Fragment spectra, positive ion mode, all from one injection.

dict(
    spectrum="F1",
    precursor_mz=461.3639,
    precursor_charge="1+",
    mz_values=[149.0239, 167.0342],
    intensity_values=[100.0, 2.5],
    ann=["C8H5O3+", ""]
)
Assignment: Tentative composition C29H49O4+. Likely class: Benzene and substituted derivatives. Estimated probability 0.83. Retention 20.0 min.

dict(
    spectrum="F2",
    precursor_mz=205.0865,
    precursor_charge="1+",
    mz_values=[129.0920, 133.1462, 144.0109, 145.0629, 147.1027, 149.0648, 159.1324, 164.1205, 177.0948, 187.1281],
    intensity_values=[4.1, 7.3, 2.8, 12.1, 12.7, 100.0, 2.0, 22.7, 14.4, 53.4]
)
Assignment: Tentative composition C12H13O3+. This scan alone may not settle the call. Some main peaks are unassigned, so the spectrum may be mixed. Retention 20.0 min.

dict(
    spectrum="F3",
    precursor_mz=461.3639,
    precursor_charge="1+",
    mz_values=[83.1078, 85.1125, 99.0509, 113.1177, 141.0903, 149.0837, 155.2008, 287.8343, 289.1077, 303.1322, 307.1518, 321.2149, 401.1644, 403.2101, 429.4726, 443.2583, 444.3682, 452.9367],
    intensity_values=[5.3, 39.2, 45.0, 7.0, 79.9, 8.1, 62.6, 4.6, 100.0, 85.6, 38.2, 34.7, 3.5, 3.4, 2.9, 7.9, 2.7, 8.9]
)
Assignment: Tentative composition C29H49O4+. This scan alone may not settle the call. Some main peaks are unassigned, so the spectrum may be mixed. Retention 20.0 min.

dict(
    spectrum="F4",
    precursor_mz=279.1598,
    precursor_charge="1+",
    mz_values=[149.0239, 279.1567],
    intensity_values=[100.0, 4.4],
    ann=["C8H5O3+", "C16H23O4+ precursor"]
)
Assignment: C16H23O4+; most likely C16H22O4 as [M+H]+. No structure assigned. Likely class: Benzene and substituted derivatives. Estimated probability 0.79. Retention 19.0 min.
Structure candidates for C16H22O4 [M+H]+, most likely first: Dibutyl phthalate, CCCCOC(=O)c1ccccc1C(=O)OCCCC, p=30% | Diisobutyl phthalate, CC(C)COC(=O)c1ccccc1C(=O)OCC(C)C, p=7% | Octyl hydrogen phthalate, CCCCCCCCOC(=O)c1ccccc1C(=O)O, p=7% | other, p=56%

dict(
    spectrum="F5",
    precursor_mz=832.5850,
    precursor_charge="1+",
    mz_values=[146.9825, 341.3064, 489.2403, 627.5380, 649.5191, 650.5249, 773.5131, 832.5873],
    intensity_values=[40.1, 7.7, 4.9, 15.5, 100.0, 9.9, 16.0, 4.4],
    ann=["C2H5NaO4P+", "C21H41O3+", "C25H39NaO6P+", "C41H71O4+", "", "", "C43H75NaO8P+ loss of C3H9N", "C46H84NNaO8P+ precursor"]
)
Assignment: A weak lead: PC 38:4, C46H84NO8P, [M+Na]+. Estimated probability 0.50. Retention 20.5 min.

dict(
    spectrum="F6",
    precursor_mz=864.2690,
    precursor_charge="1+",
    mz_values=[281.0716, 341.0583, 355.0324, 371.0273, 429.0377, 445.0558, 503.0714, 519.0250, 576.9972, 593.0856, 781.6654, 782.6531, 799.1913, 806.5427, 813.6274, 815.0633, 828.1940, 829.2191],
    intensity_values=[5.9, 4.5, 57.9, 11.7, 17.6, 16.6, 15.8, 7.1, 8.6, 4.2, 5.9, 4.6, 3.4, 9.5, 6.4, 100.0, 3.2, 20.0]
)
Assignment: Reads as siloxane background ion. This scan alone may not settle the call. Estimated probability 0.93. Retention 18.9 min.

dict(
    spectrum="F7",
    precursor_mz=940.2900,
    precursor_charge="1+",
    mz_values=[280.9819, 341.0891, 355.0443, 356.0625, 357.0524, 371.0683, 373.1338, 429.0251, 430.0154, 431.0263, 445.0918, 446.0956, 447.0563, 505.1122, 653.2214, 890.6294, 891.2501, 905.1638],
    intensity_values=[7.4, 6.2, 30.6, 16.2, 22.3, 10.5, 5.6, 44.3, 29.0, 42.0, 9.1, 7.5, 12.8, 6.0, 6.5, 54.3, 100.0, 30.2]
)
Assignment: Reads as siloxane background ion. This scan alone may not settle the call. Estimated probability 0.91. Retention 20.2 min.

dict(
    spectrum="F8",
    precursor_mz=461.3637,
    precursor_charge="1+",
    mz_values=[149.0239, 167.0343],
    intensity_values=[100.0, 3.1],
    ann=["C8H5O3+", ""]
)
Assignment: C29H49O4+; most likely C29H48O4 as [M+H]+. No structure assigned. Likely class: Benzene and substituted derivatives. Estimated probability 0.90. Retention 19.8 min.
Structure candidates for C29H48O4 [M+H]+, most likely first: 1-O-decyl 2-O-undecyl benzene-1,2-dicarboxylate, CCCCCCCCCCCOC(=O)c1ccccc1C(=O)OCCCCCCCCCC, p=16% | 2-henicosoxycarbonylbenzoic acid, CCCCCCCCCCCCCCCCCCCCCOC(=O)c1ccccc1C(=O)O, p=10% | 2-O-heptan-2-yl 1-O-tetradecyl benzene-1,2-dicarboxylate, CCCCCCCCCCCCCCOC(=O)c1ccccc1C(=O)OC(C)CCCCC, p=3% | other, p=71%

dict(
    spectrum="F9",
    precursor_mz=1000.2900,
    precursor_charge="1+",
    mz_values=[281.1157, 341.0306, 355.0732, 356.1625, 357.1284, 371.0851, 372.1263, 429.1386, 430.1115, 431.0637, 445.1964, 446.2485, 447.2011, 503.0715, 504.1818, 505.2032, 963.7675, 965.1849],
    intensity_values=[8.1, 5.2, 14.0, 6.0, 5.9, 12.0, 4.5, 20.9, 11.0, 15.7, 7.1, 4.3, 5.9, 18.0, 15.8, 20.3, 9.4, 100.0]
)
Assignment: Reads as siloxane background ion. This scan alone may not settle the call. Estimated probability 0.93. Retention 19.1 min.

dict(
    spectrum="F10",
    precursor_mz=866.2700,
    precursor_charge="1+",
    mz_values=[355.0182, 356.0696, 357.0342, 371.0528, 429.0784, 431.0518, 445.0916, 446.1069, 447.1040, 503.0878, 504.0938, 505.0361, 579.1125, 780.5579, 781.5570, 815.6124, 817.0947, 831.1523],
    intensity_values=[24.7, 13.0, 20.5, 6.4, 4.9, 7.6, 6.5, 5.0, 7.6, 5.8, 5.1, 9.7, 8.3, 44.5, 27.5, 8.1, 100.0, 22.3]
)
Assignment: Reads as siloxane background ion. This scan alone may not settle the call. Estimated probability 0.93. Retention 18.7 min.

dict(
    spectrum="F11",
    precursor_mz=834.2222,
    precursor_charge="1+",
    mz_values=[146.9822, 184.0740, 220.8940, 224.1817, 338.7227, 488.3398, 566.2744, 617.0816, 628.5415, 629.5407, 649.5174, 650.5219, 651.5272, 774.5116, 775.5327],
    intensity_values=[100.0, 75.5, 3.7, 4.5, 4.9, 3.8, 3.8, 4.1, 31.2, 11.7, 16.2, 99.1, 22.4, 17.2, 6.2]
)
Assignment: Reads as siloxane background ion. This scan alone may not settle the call. Estimated probability 0.93. Retention 19.9 min.

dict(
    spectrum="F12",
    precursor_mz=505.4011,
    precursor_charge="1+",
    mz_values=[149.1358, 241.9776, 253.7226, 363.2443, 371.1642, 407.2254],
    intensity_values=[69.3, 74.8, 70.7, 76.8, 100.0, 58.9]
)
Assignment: Tentative composition C30H53N2O4+. This scan alone may not settle the call. Retention 19.5 min.

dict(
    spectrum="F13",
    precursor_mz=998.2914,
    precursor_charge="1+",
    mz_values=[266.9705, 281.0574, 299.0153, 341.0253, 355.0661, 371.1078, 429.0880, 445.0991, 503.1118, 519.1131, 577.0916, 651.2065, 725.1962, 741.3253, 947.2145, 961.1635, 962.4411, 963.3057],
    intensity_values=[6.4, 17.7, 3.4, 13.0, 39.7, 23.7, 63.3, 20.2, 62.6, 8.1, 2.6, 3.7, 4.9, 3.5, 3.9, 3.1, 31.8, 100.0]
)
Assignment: Reads as siloxane background ion. This scan alone may not settle the call. Estimated probability 0.93. Retention 18.9 min.

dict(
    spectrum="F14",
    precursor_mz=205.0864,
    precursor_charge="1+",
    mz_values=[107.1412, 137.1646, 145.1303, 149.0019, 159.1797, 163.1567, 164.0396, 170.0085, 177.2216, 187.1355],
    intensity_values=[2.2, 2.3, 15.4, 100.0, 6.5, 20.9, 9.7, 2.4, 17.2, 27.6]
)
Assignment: Tentative composition C12H13O3+. This scan alone may not settle the call. Some main peaks are unassigned, so the spectrum may be mixed. Retention 19.6 min.

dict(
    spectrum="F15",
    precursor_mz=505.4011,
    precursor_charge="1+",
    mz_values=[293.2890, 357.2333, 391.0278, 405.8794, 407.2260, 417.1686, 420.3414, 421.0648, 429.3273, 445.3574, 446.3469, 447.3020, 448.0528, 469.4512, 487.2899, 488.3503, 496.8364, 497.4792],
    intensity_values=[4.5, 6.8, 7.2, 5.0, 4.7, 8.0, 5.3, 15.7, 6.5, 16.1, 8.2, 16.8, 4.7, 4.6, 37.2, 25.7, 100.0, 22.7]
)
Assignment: Tentative composition C30H53N2O4+. This scan alone may not settle the call. Retention 19.6 min.

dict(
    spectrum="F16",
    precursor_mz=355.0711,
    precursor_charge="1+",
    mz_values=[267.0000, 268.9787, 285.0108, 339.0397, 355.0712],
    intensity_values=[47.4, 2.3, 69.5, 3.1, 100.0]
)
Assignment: Reads as siloxane background ion. Estimated probability 0.95. Retention 18.9 min.

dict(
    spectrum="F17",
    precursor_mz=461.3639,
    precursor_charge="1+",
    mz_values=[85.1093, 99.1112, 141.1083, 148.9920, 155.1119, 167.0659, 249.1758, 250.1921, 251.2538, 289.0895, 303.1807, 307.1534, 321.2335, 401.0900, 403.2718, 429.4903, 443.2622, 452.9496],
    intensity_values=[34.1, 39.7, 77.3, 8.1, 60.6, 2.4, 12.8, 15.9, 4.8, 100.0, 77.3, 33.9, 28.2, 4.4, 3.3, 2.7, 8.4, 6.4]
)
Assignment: Tentative composition C29H49O4+. This scan alone may not settle the call. Some main peaks are unassigned, so the spectrum may be mixed. Retention 19.5 min.

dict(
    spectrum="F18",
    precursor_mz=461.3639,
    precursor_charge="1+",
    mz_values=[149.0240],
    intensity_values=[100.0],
    ann=["C8H5O3+"]
)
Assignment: Tentatively 1-O-decyl 2-O-(9-methyldecyl) benzene-1,2-dicarboxylate, CCCCCCCCCCOC(=O)c1ccccc1C(=O)OCCCCCCCCC(C)C or a related isomer (C29H48O4, [M+H]+). Likely class: Benzene and substituted derivatives. Estimated probability 0.52. Retention 19.0 min.
Structure candidates for C29H48O4 [M+H]+, most likely first: 1-O-decyl 2-O-undecyl benzene-1,2-dicarboxylate, CCCCCCCCCCCOC(=O)c1ccccc1C(=O)OCCCCCCCCCC, p=25% | CCCCCCCCCCCCCCOC(=O)c1ccccc1C(=O)OC(C(C)C)C(C)C, p=4% | 2-O-heptan-2-yl 1-O-tetradecyl benzene-1,2-dicarboxylate, CCCCCCCCCCCCCCOC(=O)c1ccccc1C(=O)OC(C)CCCCC, p=3% | 1-O-decyl 2-O-(9-methyldecyl) benzene-1,2-dicarboxylate, CCCCCCCCCCOC(=O)c1ccccc1C(=O)OCCCCCCCCC(C)C, p=3% | other, p=65%

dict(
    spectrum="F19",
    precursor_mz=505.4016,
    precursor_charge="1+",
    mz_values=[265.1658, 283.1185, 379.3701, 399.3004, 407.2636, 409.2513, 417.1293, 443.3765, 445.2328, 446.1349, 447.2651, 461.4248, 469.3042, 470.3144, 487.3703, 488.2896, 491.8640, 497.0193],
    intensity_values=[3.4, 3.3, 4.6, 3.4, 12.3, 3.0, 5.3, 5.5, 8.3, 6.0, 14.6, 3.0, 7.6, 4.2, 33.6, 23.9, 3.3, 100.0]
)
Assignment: Tentative composition C30H53N2O4+. This scan alone may not settle the call. Retention 19.2 min.

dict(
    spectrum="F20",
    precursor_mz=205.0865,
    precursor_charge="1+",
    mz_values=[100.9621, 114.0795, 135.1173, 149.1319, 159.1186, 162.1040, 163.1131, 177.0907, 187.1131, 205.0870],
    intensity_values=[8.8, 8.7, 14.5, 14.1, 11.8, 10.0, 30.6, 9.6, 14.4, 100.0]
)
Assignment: Tentative composition C12H13O3+. This scan alone may not settle the call. Retention 20.0 min.

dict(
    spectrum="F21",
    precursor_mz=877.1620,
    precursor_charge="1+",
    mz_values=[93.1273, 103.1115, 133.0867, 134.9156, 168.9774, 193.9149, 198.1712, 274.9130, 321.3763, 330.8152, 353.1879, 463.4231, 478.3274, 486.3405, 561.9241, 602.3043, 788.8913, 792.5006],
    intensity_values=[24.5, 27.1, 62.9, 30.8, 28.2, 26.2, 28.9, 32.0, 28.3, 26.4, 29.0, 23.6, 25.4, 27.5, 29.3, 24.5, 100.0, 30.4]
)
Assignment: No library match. No formula scored well. Fragments with one fitting formula: 133.0867 C6H13O3+, 103.1115 C6H15O+. Often a marker: 133.0867 (polyethylene glycol unit); isomers are possible. Retention 19.4 min.

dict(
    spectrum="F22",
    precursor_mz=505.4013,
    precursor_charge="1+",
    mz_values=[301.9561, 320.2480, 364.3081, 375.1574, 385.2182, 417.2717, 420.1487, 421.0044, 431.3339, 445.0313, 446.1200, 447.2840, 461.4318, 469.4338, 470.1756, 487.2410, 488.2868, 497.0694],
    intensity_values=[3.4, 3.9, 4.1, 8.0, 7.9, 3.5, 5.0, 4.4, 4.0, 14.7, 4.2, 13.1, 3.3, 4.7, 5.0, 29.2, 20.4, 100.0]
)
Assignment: Tentative composition C30H53N2O4+. This scan alone may not settle the call. Some main peaks are unassigned, so the spectrum may be mixed. Retention 19.7 min.

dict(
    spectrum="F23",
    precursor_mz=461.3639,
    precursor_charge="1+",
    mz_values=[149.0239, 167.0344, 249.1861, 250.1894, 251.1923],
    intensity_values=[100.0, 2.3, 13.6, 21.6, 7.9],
    ann=["C8H5O3+", "", "C16H25O2+", "", ""]
)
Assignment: C29H49O4+; most likely C29H48O4 as [M+H]+. No structure assigned. Likely class: Benzene and substituted derivatives. Estimated probability 0.83. Retention 19.5 min.
Structure candidates for C29H48O4 [M+H]+, most likely first: 1-O-decyl 2-O-undecyl benzene-1,2-dicarboxylate, CCCCCCCCCCCOC(=O)c1ccccc1C(=O)OCCCCCCCCCC, p=30% | 2-henicosoxycarbonylbenzoic acid, CCCCCCCCCCCCCCCCCCCCCOC(=O)c1ccccc1C(=O)O, p=11% | 2-O-heptan-2-yl 1-O-tetradecyl benzene-1,2-dicarboxylate, CCCCCCCCCCCCCCOC(=O)c1ccccc1C(=O)OC(C)CCCCC, p=4% | CCCCCCCCCCCCCOC(=O)c1ccccc1C(=O)OC(C)CCCC(C)C, p=3% | 2-O-hexadecyl 1-O-pentyl benzene-1,2-dicarboxylate, CCCCCCCCCCCCCCCCOC(=O)c1ccccc1C(=O)OCCCCC, p=3% | other, p=49%

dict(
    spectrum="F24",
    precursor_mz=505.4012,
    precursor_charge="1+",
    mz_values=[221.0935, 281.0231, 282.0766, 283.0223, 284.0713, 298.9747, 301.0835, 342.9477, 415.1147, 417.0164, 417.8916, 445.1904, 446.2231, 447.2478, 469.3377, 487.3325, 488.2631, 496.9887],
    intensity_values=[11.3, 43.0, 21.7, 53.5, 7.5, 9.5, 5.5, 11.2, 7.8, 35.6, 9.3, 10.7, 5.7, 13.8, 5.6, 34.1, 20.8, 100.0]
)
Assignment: Tentative composition C30H53N2O4+. This scan alone may not settle the call. Some main peaks are unassigned, so the spectrum may be mixed. Retention 19.0 min.

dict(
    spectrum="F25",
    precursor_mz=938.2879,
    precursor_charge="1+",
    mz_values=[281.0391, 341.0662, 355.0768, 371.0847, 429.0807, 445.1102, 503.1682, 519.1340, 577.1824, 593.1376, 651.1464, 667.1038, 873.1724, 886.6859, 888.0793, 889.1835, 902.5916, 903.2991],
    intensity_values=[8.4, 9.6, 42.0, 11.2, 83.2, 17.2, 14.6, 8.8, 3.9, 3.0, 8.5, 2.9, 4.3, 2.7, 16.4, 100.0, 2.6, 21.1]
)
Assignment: Reads as siloxane background ion. This scan alone may not settle the call. Estimated probability 0.93. Retention 20.4 min.

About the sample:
MS platform: LTQ Velos ETD
This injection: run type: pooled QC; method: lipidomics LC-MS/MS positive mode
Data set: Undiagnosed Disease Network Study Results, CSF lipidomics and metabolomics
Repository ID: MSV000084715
